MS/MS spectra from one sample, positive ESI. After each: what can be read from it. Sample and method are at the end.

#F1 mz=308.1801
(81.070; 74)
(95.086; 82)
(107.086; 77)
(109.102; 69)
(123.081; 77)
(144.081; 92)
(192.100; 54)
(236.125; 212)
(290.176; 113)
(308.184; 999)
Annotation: Low-mass fragments fit 144.081 C10H10N+, 123.081 C8H11O+, 107.086 C8H11+, 95.086 C7H11+, 81.070 C6H9+. RT 8.9 min.

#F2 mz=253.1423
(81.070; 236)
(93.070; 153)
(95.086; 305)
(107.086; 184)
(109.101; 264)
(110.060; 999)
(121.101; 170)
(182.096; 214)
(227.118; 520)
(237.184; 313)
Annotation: Mass differences fit C5H8O4 to 121.101. Low-mass fragments fit 121.101 C9H13+, 109.101 C8H13+, 107.086 C8H11+, 95.086 C7H11+, 81.070 C6H9+. RT 8.9 min.

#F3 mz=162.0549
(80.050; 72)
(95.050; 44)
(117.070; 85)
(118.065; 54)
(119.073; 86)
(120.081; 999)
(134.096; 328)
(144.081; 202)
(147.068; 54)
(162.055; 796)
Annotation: Fragments: 118.065 C8H8N+, 95.050 C6H7O+, 80.050 C5H6N+. Composition C9H8NO2+; not identified further. RT 8.9 min.

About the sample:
Species: Streptomyces sp. 11-1-2
MS platform: Q Exactive
Sample: medium: yeast extract-malt extract-starch agar; genotype: wild type; strain: 11-1-2; time: 14 days; material: agar culture ethyl acetate extract
Study: Metabolomics of plant pathogen Streptomyces sp. 11-1-2
